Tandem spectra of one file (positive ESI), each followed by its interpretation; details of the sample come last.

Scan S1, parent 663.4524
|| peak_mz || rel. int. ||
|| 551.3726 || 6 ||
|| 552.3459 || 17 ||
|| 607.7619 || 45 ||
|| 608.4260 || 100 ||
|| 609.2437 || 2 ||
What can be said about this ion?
Ion formula C42H64O4P+; adduct and structure open. A better scan would help confirm this. Retention time: 1266 s.

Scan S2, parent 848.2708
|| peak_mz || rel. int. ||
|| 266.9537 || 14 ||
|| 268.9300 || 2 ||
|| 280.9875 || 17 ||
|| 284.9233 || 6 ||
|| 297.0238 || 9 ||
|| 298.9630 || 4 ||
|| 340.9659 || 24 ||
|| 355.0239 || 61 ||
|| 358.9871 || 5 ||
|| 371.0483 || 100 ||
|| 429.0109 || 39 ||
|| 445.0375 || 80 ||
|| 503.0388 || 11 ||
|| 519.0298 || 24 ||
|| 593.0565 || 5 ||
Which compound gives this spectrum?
Reads as siloxane background ion. A better scan would help confirm this. Estimated probability 0.93. Retention time: 1274 s.

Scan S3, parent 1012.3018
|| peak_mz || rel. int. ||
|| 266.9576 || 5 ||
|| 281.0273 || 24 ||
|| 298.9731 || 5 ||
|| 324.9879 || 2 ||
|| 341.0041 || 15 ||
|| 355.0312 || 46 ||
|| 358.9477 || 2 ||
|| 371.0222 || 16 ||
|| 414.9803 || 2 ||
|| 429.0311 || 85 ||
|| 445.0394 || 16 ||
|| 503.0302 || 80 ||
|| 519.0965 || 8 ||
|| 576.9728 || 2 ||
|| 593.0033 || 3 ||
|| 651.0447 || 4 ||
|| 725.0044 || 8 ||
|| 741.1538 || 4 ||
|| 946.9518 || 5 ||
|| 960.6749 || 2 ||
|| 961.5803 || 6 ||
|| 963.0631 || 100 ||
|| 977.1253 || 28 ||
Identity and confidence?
Reads as siloxane background ion. A better scan would help confirm this. Estimated probability 0.93. Retention time: 1290 s.

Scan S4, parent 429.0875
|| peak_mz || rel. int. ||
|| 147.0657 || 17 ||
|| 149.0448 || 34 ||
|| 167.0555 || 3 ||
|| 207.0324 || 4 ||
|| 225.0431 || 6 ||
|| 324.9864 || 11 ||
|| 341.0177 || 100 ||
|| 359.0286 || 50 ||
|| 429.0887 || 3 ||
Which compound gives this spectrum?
Reads as siloxane background ion. Estimated probability 0.95. Retention time: 1295 s.

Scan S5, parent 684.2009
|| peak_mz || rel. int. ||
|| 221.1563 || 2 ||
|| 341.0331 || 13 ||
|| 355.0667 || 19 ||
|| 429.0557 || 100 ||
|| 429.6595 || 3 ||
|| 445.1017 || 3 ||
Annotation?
Reads as siloxane background ion. A better scan would help confirm this. Estimated probability 0.93. Retention time: 1308 s.

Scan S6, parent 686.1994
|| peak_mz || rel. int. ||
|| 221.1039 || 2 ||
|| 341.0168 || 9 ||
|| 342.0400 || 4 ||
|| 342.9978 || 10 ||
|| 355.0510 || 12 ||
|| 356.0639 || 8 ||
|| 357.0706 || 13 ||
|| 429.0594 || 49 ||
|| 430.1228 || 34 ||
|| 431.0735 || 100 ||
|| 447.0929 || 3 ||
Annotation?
Reads as siloxane background ion. A better scan would help confirm this. Estimated probability 0.93. Retention time: 1308 s.

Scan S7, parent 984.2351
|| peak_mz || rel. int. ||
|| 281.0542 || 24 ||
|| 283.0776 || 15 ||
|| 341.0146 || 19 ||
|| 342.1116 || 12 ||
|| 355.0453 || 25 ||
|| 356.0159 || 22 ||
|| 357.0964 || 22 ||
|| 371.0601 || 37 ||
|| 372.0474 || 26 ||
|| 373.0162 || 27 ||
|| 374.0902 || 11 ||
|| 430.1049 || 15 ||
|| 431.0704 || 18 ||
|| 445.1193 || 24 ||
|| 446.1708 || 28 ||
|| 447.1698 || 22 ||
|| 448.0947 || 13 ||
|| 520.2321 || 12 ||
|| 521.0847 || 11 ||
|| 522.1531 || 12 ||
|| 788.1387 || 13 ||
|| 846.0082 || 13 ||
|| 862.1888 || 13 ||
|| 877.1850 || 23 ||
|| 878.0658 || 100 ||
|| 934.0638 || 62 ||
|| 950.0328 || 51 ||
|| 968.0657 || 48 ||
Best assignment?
Reads as siloxane background ion. A better scan would help confirm this. Estimated probability 0.93. Retention time: 1313 s.

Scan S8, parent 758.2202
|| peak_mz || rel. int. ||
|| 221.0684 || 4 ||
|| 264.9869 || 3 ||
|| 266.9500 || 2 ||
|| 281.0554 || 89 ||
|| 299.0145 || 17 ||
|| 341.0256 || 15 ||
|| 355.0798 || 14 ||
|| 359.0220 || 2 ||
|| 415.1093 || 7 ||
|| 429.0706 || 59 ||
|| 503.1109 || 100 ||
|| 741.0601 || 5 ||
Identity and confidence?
Reads as siloxane background ion. A better scan would help confirm this. Estimated probability 0.93. Retention time: 1370 s.

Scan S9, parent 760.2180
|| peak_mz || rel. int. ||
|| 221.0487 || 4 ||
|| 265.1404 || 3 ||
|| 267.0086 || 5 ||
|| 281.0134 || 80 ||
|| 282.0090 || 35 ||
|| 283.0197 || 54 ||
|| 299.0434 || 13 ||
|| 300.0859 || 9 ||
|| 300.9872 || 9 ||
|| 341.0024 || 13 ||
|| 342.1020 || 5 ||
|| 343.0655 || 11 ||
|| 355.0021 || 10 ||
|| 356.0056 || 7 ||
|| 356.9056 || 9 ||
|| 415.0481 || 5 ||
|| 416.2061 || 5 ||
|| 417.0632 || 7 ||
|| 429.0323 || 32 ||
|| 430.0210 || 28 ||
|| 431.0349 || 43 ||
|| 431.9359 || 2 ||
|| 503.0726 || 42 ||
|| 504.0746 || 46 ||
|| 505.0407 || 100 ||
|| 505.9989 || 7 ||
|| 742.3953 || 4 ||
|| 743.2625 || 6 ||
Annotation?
Reads as siloxane background ion. A better scan would help confirm this. Estimated probability 0.93. Retention time: 1370 s.

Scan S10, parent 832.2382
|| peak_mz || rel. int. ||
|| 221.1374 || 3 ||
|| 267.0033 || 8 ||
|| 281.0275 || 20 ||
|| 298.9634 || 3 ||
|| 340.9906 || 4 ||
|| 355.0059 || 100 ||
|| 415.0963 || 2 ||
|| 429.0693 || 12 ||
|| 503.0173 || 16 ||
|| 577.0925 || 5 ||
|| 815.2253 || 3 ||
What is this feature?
Reads as siloxane background ion. A better scan would help confirm this. Estimated probability 0.93. Retention time: 1418 s.

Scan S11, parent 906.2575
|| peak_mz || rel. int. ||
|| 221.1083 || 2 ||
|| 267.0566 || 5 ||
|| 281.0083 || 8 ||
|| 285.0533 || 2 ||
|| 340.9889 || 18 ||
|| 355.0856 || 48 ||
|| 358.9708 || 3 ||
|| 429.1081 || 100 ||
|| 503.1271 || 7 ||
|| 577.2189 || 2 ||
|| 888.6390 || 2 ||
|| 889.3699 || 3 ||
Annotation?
Reads as siloxane background ion. A better scan would help confirm this. Estimated probability 0.93. Retention time: 1452 s.

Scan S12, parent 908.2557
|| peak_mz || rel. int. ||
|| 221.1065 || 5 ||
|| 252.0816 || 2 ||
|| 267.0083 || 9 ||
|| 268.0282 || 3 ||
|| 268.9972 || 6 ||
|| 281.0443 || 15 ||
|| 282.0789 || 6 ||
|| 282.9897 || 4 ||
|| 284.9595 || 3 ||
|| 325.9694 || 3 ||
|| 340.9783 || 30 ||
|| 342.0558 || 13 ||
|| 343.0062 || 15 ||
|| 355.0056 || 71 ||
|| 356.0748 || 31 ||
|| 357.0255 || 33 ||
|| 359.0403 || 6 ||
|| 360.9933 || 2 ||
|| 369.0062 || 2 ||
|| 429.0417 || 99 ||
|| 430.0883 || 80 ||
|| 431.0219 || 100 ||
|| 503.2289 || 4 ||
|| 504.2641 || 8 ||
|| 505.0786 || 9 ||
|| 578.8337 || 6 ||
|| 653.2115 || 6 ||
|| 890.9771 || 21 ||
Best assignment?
Reads as siloxane background ion. A better scan would help confirm this. Estimated probability 0.93. Retention time: 1453 s.

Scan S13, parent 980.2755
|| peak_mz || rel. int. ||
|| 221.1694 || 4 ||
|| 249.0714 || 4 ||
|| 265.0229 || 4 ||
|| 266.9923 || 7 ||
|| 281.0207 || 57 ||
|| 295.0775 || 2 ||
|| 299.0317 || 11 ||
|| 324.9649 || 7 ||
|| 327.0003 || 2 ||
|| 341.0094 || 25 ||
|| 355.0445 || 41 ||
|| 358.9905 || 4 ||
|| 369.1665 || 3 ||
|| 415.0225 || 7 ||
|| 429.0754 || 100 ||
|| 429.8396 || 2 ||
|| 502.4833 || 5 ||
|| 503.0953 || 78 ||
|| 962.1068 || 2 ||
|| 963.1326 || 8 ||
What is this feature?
Reads as siloxane background ion. A better scan would help confirm this. Estimated probability 0.93. Retention time: 1484 s.

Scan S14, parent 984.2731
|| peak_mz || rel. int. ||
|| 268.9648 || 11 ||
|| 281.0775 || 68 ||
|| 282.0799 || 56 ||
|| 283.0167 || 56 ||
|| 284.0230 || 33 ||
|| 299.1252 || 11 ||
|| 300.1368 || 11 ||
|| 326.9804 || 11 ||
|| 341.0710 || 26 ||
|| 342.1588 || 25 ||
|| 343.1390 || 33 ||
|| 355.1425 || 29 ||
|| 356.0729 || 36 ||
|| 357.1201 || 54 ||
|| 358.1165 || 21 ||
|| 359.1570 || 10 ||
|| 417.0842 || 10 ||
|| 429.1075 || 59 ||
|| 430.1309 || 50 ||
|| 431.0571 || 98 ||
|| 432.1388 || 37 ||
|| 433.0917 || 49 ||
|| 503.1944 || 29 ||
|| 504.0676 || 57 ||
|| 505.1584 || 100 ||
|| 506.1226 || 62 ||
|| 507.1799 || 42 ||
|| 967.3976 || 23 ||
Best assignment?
Reads as siloxane background ion. A better scan would help confirm this. Estimated probability 0.93. Retention time: 1484 s.

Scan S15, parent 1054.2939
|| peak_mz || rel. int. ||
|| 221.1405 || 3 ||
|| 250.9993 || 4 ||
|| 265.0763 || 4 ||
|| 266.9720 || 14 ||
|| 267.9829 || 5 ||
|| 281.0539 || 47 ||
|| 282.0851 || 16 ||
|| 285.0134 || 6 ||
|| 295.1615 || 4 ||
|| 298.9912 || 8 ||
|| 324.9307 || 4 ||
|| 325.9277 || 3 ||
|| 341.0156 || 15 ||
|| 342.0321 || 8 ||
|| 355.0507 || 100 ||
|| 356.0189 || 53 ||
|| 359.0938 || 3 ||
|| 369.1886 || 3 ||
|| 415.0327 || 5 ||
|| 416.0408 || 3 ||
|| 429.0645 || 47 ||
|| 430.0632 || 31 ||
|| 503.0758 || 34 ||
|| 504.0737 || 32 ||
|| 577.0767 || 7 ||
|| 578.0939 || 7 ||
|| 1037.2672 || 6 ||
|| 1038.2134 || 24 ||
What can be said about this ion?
Reads as siloxane background ion. A better scan would help confirm this. Estimated probability 0.93. Retention time: 1501 s.

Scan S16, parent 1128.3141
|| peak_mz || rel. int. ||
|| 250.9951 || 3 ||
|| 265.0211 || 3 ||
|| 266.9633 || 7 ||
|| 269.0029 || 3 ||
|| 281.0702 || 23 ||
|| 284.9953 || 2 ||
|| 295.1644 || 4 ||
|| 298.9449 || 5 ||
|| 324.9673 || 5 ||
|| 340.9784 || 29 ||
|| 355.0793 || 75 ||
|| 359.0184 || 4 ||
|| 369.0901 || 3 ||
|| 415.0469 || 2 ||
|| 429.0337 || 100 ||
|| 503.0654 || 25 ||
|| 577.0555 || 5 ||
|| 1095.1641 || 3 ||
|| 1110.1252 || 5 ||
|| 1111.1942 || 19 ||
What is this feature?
Reads as siloxane background ion. A better scan would help confirm this. Estimated probability 0.93. Retention time: 1523 s.

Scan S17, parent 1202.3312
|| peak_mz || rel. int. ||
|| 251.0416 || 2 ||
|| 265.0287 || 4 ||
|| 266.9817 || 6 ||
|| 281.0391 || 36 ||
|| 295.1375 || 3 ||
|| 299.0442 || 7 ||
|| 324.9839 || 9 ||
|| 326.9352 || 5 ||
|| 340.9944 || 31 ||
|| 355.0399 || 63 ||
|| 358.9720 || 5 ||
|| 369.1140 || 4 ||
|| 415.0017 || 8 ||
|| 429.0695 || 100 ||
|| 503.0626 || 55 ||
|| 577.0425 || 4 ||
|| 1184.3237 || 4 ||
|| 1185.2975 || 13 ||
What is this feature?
Reads as siloxane background ion. A better scan would help confirm this. Estimated probability 0.93. Retention time: 1546 s.

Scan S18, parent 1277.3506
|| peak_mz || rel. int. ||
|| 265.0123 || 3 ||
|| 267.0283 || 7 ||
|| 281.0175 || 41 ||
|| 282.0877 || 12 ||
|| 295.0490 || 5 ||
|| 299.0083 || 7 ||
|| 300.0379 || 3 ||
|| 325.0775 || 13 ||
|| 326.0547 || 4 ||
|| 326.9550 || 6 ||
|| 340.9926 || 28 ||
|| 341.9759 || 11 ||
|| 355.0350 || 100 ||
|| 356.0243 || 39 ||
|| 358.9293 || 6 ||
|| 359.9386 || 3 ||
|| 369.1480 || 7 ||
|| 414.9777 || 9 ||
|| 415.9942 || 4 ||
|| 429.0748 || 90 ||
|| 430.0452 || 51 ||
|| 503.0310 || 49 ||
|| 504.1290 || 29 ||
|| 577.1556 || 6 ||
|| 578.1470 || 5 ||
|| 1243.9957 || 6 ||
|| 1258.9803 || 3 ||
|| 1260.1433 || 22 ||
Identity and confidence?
Reads as siloxane background ion. A better scan would help confirm this. Estimated probability 0.93. Retention time: 1564 s.

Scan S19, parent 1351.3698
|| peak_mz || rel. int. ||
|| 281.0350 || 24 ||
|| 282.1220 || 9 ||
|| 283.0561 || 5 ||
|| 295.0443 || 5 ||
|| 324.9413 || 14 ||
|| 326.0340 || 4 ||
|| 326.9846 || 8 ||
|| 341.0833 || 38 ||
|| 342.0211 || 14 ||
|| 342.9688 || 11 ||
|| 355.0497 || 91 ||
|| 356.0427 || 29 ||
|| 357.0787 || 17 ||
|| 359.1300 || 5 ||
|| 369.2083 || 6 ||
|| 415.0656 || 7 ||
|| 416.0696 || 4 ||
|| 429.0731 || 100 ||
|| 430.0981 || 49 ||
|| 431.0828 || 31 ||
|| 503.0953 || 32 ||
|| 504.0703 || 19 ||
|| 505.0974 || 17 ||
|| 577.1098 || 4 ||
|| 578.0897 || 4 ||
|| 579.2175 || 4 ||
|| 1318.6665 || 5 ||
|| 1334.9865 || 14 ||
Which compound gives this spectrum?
Reads as siloxane background ion. A better scan would help confirm this. Estimated probability 0.93. Retention time: 1581 s.

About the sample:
MS platform: LTQ Velos ETD
Run type: blank
Method: lipidomics LC-MS/MS positive mode
Project: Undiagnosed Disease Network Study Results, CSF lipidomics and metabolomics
